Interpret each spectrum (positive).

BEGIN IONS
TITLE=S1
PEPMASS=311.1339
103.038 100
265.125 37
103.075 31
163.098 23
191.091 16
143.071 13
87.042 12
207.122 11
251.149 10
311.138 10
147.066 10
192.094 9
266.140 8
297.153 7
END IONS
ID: Tentative composition C12H23O9+. RT 2.3 min.
Structure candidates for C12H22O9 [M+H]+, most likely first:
  0.13 COC(=O)OCCOCCOCCOCCOC(=O)OC
  0.87 other
Peak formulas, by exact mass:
  m/z 207.122 C9H19O5+
  m/z 191.091 C8H15O5+
  m/z 147.066 C6H11O4+
  m/z 143.071 C7H11O3+
  m/z 103.075 C5H11O2+
  m/z 103.038 C4H7O3+

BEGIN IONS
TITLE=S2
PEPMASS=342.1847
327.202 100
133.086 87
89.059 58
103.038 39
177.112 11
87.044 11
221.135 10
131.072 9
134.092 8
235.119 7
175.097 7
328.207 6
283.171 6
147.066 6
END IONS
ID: Reads as magnesium adduct ion (MgC18H28N3S+). RT 2.5 min.

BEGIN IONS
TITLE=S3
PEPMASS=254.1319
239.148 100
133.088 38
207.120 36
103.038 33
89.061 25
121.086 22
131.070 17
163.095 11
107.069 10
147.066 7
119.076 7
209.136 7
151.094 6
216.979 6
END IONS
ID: Reads as magnesium adduct ion (MgC8H21N3O3Na+). RT 2.0 min.

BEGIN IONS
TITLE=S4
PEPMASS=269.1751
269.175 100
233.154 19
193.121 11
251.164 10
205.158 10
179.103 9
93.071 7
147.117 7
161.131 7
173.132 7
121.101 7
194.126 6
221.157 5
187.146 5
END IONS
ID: Ion formula C15H25O4+; adduct and structure open. RT 2.5 min.

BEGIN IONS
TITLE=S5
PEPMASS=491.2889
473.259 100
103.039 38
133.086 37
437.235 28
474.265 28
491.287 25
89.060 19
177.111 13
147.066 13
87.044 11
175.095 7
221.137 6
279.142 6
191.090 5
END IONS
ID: Tentative composition C28H44O5P+. This spectrum alone may not be enough to confirm it. RT 2.8 min.

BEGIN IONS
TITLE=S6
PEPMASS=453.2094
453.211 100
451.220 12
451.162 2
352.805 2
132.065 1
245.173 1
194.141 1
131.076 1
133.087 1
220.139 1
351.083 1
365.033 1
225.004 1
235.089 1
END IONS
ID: Tentative composition C18H38KO10+. This ion alone may not settle the call. RT 2.7 min.

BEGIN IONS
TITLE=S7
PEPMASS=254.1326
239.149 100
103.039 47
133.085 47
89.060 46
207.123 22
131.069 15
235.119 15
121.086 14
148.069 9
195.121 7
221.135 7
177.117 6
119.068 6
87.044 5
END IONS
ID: Small ions: 103.039 C4H7O3+. No confident formula. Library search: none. RT 2.0 min.

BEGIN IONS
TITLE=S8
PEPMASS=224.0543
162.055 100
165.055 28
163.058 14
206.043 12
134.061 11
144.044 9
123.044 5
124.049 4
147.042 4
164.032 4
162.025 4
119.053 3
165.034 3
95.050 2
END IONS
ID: C10H10NO5+; most likely C10H9NO5 as [M+H]+. No structure assigned. A better scan would help confirm this. RT 0.6 min.
Structure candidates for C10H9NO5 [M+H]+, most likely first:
  0.36 2,3-dihydro-3,5-dihydroxy-2-oxo-3-indoleacetic acid, O=C(O)CC1(O)C(=O)Nc2ccc(O)cc21
  0.04 CC1(OC(=O)O)CC2=CC(=O)C(=O)C=C2N1
  0.03 4,6-dihydroxy-2-oxo-1,3-dihydroquinoline-4-carboxylic acid, O=C1CC(O)(C(=O)O)c2cc(O)ccc2N1
  0.57 other
Peak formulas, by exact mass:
  m/z 206.043 C10H8NO4+
  m/z 165.055 C9H9O3+
  m/z 162.055 C9H8NO2+
  m/z 144.044 C9H6NO+
  m/z 123.044 C7H7O2+

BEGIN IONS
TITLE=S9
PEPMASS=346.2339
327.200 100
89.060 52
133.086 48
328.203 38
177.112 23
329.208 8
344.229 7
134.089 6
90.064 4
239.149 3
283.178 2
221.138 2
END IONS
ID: Small ions: 133.086 C6H13O3+, 89.060 C4H9O2+. Possible markers: 133.086 (polyethylene glycol unit), 89.060 (polyethylene glycol unit). No confident formula. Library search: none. RT 2.4 min.

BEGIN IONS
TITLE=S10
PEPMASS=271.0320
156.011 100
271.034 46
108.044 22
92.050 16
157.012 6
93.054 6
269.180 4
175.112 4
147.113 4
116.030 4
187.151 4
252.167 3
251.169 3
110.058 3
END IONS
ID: [M+H]+ of C9H10N4O2S2, probably sulfamethizole, Cc1nnc(NS(=O)(=O)c2ccc(N)cc2)s1. Likely class: Benzene and substituted derivatives. RT 2.6 min.
Structure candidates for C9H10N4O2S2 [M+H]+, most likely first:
  0.89 sulfamethizole, Cc1nnc(NS(=O)(=O)c2ccc(N)cc2)s1
  0.11 other
Peak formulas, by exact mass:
  m/z 271.034 precursor
  m/z 156.011 C6H6NO2S+ (*S(=O)(=O)c1ccc(N)cc1)
  m/z 108.044 C6H6NO+
  m/z 92.050 C6H6N+ (*c1ccc(N)cc1)

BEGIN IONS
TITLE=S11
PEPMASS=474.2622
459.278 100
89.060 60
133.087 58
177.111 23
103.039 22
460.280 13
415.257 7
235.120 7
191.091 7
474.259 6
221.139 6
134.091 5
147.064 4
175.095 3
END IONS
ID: Small ions: 133.087 C6H13O3+, 103.039 C4H7O3+, 89.060 C4H9O2+. Possible markers: 133.087 (polyethylene glycol unit), 89.060 (polyethylene glycol unit). No confident formula. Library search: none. RT 2.8 min.

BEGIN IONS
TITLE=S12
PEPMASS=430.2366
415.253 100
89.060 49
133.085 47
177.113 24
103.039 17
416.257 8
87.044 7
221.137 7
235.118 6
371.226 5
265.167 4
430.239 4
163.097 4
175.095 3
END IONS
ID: Small ions: 103.039 C4H7O3+, 89.060 C4H9O2+, 87.044 C4H7O2+. Possible markers: 89.060 (polyethylene glycol unit). No confident formula. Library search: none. RT 2.7 min.

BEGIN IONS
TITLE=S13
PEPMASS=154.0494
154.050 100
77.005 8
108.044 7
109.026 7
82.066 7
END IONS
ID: C7H8NO3+; most likely C7H7NO3 as [M+H]+. No structure assigned. RT 0.8 min.

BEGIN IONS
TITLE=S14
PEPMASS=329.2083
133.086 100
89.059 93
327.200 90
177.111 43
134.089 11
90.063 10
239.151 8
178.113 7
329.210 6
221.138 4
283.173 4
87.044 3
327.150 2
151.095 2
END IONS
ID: Small ions: 133.086 C6H13O3+, 89.059 C4H9O2+. Possible markers: 133.086 (polyethylene glycol unit), 89.059 (polyethylene glycol unit). No confident formula. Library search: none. RT 2.4 min.

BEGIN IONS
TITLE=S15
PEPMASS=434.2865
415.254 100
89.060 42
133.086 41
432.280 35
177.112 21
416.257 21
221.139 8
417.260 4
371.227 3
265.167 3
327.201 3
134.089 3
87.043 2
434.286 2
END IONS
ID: Tentatively Nonaethylene glycol, OCCOCCOCCOCCOCCOCCOCCOCCOCCO (C18H38O10, [M+NH4]+). The selected precursor is its M+2 isotope peak. RT 2.7 min.

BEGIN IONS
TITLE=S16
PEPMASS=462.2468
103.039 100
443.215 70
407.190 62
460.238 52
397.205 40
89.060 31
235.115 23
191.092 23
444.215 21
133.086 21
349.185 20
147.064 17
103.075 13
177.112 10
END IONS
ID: Small ions: 133.086 C6H13O3+, 103.075 C5H11O2+, 103.039 C4H7O3+, 89.060 C4H9O2+. Possible markers: 133.086 (polyethylene glycol unit), 89.060 (polyethylene glycol unit). No confident formula. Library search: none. RT 2.7 min.

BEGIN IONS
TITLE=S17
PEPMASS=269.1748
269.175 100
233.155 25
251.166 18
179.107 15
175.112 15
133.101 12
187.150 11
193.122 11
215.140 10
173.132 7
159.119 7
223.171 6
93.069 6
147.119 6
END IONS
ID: C15H25O4+; most likely C15H24O4 as [M+H]+. No structure assigned. RT 2.5 min.
Peak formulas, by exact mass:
  m/z 269.175 precursor
  m/z 233.155 C15H21O2+
  m/z 193.122 C12H17O2+
  m/z 179.107 C11H15O2+
  m/z 175.112 C12H15O+
  m/z 173.132 C13H17+
  m/z 133.101 C10H13+
  m/z 93.069 C7H9+

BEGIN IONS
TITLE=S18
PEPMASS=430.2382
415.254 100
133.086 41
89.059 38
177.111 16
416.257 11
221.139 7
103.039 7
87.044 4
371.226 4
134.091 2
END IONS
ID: Small ions: 133.086 C6H13O3+, 103.039 C4H7O3+, 89.059 C4H9O2+. Possible markers: 133.086 (polyethylene glycol unit), 89.059 (polyethylene glycol unit). No confident formula. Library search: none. RT 2.7 min.

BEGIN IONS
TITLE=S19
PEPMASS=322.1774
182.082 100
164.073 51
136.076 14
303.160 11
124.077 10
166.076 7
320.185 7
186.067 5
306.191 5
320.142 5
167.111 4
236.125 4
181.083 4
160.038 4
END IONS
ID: C16H24N3O4+; most likely C16H23N3O4 as [M+H]+. No structure assigned. A better scan would help confirm this. RT 2.2 min.
Peak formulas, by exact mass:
  m/z 182.082 C9H12NO3+
  m/z 136.076 C8H10NO+

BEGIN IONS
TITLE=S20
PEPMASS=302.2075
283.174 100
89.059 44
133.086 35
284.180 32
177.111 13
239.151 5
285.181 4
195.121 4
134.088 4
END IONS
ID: Reads as magnesium adduct ion (MgC16H31O2Na+). RT 2.3 min.

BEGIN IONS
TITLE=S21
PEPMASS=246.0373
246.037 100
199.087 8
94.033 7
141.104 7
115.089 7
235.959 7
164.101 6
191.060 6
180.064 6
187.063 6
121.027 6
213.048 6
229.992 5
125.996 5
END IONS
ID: Ion formula C10H9NNaO5+; adduct and structure open. This ion alone may not settle the call. RT 0.6 min.

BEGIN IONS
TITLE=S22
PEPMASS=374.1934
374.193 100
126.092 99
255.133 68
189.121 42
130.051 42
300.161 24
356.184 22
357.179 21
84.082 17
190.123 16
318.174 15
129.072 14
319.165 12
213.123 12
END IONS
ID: Small ions: 126.092 C7H12NO+. No confident formula. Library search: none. RT 2.1 min.

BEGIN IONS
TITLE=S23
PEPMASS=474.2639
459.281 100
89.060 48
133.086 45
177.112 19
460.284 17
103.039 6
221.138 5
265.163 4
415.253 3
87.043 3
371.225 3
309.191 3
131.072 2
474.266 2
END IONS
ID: Small ions: 133.086 C6H13O3+, 103.039 C4H7O3+, 89.060 C4H9O2+. Possible markers: 133.086 (polyethylene glycol unit), 89.060 (polyethylene glycol unit). No confident formula. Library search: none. RT 2.8 min.

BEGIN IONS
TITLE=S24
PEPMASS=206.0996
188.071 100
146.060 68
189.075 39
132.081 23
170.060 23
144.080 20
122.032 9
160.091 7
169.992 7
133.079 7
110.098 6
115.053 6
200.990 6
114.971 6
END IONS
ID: Tentatively Tryptophan, NC(Cc1c[nH]c2ccccc12)C(=O)O (C11H12N2O2, [M+H]+). The selected precursor is its M+1 isotope peak. RT 1.7 min.

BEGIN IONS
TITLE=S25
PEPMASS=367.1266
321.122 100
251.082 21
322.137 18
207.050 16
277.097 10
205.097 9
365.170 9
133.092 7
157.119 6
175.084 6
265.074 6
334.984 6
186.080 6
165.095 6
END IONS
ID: Tentative composition C20H19N2O5+. A better scan would help confirm this. RT 2.2 min.
Peak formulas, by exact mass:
  m/z 321.122 C19H17N2O3+
  m/z 277.097 C17H13N2O2+
  m/z 251.082 C15H11N2O2+
  m/z 205.097 C11H13N2O2+

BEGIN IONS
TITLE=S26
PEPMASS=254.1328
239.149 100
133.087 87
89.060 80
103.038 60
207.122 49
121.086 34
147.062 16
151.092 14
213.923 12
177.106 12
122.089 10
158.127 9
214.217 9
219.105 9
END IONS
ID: Small ions: 103.038 C4H7O3+, 89.060 C4H9O2+. Possible markers: 89.060 (polyethylene glycol unit). No confident formula. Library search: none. RT 2.0 min.

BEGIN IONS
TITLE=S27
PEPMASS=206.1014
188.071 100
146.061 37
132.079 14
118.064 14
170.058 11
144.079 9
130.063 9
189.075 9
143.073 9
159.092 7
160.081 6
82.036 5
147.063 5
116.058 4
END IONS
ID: Tentative composition C11H13N2O2+. The selected precursor is its M+1 isotope peak. RT 1.7 min.

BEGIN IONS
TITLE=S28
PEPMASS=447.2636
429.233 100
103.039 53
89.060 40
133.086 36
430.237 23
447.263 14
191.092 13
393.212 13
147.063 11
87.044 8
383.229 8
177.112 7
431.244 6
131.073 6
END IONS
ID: Small ions: 103.039 C4H7O3+, 89.060 C4H9O2+, 87.044 C4H7O2+. Possible markers: 89.060 (polyethylene glycol unit). No confident formula. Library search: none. RT 2.7 min.

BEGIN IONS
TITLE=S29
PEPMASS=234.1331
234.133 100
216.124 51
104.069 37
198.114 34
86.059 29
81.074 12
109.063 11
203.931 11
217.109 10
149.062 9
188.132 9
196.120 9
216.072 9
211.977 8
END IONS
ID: Tentatively Hopantenic acid, CC(C)(CO)C(O)C(=O)NCCCC(=O)O or a related isomer (C10H19NO5, [M+H]+). RT 2.0 min.

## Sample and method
Source: Homo sapiens
Acquired on: maXis impact HD
Preparation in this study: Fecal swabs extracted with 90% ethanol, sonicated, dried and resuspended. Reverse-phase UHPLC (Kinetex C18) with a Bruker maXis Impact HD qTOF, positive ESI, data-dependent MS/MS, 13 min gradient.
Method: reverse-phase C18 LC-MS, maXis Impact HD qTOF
Extract: 90% ethanol-water
Material: stool (fecal swab)
Project: American Gut Phase 1 - Metabolomics
MassIVE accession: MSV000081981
